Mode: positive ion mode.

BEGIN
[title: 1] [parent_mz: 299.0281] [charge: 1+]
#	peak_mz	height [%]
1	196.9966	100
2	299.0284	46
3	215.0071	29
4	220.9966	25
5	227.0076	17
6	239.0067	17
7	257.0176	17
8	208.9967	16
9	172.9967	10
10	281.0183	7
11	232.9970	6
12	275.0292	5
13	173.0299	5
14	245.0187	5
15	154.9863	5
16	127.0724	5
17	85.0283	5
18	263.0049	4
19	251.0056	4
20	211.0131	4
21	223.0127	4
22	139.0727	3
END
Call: Precursor loses C2H2O to 257.0176, C2H4O2 to 239.0067. Formula: undetermined. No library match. It comes off at 0.4 min.

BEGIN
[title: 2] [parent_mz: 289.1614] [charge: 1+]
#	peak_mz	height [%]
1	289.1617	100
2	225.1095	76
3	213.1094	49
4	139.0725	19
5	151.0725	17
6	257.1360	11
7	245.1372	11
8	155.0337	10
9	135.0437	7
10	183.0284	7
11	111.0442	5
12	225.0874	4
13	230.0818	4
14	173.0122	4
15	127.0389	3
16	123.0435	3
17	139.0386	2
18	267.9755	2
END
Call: Precursor loses CH4O to 257.1360. Formula: undetermined. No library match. It comes off at 0.5 min.

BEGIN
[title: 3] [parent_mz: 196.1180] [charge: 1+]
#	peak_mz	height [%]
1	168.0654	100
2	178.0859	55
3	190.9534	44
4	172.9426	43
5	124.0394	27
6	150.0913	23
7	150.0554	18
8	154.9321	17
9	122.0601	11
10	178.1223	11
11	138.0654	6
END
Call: Tentative composition C7H18NO5+. This ion alone may not settle the call. Much of the strong signal is not assigned to this ion. It comes off at 0.7 min.

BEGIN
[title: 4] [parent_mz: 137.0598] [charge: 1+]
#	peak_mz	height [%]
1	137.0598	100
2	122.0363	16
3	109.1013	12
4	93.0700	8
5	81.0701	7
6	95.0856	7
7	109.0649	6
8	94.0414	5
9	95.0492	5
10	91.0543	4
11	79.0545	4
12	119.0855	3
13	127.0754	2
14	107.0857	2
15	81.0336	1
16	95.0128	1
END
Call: Ion C8H9O2+, likely [M+H]+ of C8H8O2; structure open. Estimated probability 0.78. It comes off at 1.6 min.
Possible structures for C8H8O2 [M+H]+ (probability): Phenylacetic acid, O=C(O)Cc1ccccc1: 0.08; 4-Hydroxyphenylacetaldehyde, O=CCc1ccc(O)cc1: 0.04; something else: 0.88
Peak formulas, by exact mass: 79.0545 = C6H7+ (loss of C2H2O2); 81.0336 = C5H5O+ (loss of C3H4O); 81.0701 = C6H9+ (loss of C2O2); 91.0543 = C7H7+ (loss of CH2O2); 93.0700 = C7H9+ (loss of CO2); 94.0414 = C6H6O+•; 95.0128 = C5H3O2+ (loss of C3H6); 95.0492 = C6H7O+ (loss of C2H2O); 109.0649 = C7H9O+ (loss of CO); 122.0363 = C7H6O2+•; 137.0598 = C8H9O2+ (precursor)

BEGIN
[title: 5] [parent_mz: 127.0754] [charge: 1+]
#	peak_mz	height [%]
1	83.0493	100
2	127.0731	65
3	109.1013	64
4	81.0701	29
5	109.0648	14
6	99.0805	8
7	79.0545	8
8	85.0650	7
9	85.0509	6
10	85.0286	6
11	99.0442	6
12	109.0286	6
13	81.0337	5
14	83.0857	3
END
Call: Precursor loses H2O to 109.0648, CH2O2 to 81.0701. By mass alone: 109.0648 C7H9O+, 99.0805 C6H11O+, 99.0442 C5H7O2+, 85.0650 C5H9O+, 85.0286 C4H5O2+, 83.0493 C5H7O+, 81.0701 C6H9+, 79.0545 C6H7+. Formula: undetermined. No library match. It comes off at 2.6 min.

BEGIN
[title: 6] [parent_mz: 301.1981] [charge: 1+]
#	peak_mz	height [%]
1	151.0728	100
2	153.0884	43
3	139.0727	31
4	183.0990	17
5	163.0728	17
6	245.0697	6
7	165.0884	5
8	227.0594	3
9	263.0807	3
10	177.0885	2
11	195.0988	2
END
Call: Formula: undetermined. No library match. It comes off at 3.0 min.

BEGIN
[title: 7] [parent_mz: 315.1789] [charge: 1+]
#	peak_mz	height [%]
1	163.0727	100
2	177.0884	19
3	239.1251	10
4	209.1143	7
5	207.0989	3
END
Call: Tentative composition C16H27O6+. A better scan would help confirm this. Much of the strong signal is not assigned to this ion. It comes off at 3.4 min.

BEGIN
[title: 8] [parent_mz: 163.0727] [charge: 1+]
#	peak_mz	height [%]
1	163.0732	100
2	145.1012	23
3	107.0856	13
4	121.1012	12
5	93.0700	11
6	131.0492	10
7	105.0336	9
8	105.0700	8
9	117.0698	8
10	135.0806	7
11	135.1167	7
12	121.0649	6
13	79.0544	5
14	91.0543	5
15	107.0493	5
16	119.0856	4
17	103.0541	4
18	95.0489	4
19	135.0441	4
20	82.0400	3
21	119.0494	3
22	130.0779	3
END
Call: By mass alone: 121.0649 C8H9O+, 107.0856 C8H11+, 107.0493 C7H7O+, 93.0700 C7H9+, 91.0543 C7H7+, 82.0400 C3H4N3+, 79.0544 C6H7+. Formula: undetermined. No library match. It comes off at 3.8 min.

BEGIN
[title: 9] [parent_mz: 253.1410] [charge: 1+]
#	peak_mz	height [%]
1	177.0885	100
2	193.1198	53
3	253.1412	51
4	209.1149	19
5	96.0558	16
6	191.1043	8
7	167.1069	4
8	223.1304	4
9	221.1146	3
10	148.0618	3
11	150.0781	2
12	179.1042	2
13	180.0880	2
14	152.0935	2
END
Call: Tentative composition C12H22NaO4+. This spectrum alone may not be enough to confirm it. Estimated probability 0.69. It comes off at 3.9 min.
Peak formulas, by exact mass: 167.1069 = C10H15O2+ (loss of C2H7NaO2); 177.0885 = C9H14NaO2+ (loss of C3H8O2); 191.1043 = C10H16NaO2+ (loss of C2H6O2); 193.1198 = C10H18NaO2+ (loss of C2H4O2); 209.1149 = C10H18NaO3+ (loss of C2H4O); 253.1412 = C12H22NaO4+ (precursor)

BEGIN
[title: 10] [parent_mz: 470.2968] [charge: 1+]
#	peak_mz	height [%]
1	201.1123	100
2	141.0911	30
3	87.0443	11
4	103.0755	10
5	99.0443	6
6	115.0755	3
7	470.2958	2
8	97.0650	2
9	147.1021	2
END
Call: Formula candidates: C21H44NO10+ (100% of fragment height). If right, neutral C21H40O10, [M+NH4]+. Under C21H44NO10+: fragments: 201.1123 C10H17O4+, 141.0911 C8H13O2+, 103.0755 C5H11O2+, 99.0443 C5H7O2+, 87.0443 C4H7O2+. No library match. It comes off at 4.1 min.

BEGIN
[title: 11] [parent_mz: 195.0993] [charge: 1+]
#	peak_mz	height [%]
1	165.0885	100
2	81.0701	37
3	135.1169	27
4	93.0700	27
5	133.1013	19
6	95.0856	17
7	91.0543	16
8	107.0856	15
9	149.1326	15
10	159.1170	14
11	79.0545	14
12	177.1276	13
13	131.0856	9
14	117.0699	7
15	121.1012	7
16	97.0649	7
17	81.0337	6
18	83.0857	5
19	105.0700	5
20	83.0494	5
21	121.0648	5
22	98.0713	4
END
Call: Ion C9H16NaO3+, likely [M+Na]+ of C9H16O3; structure open. Estimated probability 0.79. It comes off at 4.1 min.
Peak formulas, by exact mass: 79.0545 = C6H7+; 81.0337 = C5H5O+; 81.0701 = C6H9+; 83.0494 = C5H7O+; 83.0857 = C6H11+; 91.0543 = C7H7+; 93.0700 = C7H9+; 95.0856 = C7H11+; 97.0649 = C6H9O+ (loss of C3H7NaO2); 105.0700 = C8H9+ (loss of CH7NaO3); 107.0856 = C8H11+ (loss of CH5NaO3); 117.0699 = C9H9+ (loss of H7NaO3); 121.0648 = C8H9O+ (loss of CH7NaO2); 165.0885 = C8H14NaO2+ (loss of CH2O)

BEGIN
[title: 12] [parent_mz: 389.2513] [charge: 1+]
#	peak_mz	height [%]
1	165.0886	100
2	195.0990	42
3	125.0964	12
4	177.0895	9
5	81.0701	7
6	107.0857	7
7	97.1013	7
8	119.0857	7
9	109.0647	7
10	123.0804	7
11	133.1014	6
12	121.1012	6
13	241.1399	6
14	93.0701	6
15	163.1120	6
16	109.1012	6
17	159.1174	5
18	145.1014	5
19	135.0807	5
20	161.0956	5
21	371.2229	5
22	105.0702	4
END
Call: By mass alone: 163.1120 C11H15O+, 159.1174 C12H15+, 133.1014 C10H13+, 123.0804 C8H11O+, 119.0857 C9H11+, 109.1012 C8H13+, 109.0647 C7H9O+, 107.0857 C8H11+, 97.1013 C7H13+, 93.0701 C7H9+, 81.0701 C6H9+. Formula candidates: C18H38NaO7+ (96% of fragment height). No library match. It comes off at 4.1 min.

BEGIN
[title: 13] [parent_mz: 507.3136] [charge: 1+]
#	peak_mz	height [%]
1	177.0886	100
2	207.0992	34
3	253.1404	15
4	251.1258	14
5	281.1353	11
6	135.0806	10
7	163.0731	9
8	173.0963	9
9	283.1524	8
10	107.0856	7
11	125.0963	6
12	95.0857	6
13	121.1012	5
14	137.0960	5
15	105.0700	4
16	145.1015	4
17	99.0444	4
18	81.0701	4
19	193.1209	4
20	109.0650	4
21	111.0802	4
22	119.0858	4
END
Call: By mass alone: 135.0806 C9H11O+, 107.0856 C8H11+, 95.0857 C7H11+. Formula: undetermined. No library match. It comes off at 4.5 min.

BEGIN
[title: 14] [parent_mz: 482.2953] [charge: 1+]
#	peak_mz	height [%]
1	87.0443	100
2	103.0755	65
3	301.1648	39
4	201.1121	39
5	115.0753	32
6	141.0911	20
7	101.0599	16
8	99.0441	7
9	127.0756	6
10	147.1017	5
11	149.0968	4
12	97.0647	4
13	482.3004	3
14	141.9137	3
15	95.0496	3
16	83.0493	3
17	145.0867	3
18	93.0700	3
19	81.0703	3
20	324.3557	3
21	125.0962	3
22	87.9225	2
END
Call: Tentative composition C22H44NO10+. This ion alone may not settle the call. Estimated probability 0.55. It comes off at 4.6 min.
Peak formulas, by exact mass: 87.0443 = C4H7O2+; 97.0647 = C6H9O+; 99.0441 = C5H7O2+; 101.0599 = C5H9O2+; 103.0755 = C5H11O2+; 115.0753 = C6H11O2+; 127.0756 = C7H11O2+; 141.0911 = C8H13O2+; 147.1017 = C7H15O3+; 149.0968 = C10H13O+; 201.1121 = C10H17O4+; 482.3004 = C22H44NO10+ (precursor)

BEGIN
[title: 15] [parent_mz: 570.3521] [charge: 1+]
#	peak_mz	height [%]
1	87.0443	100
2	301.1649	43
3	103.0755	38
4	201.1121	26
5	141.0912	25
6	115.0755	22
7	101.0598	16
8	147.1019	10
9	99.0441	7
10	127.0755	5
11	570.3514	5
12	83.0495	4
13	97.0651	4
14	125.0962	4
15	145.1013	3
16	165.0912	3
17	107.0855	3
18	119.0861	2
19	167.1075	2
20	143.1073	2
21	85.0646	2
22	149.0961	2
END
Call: By mass alone: 147.1019 C7H15O3+, 141.0912 C8H13O2+, 127.0755 C7H11O2+, 115.0755 C6H11O2+, 103.0755 C5H11O2+, 101.0598 C5H9O2+, 99.0441 C5H7O2+, 87.0443 C4H7O2+. Formula: undetermined. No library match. It comes off at 4.6 min.

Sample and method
Organism listed for the study: Homo sapiens
Acquired on: Q Exactive
This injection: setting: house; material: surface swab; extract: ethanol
Data set: Homechem LCMS data
Keywords: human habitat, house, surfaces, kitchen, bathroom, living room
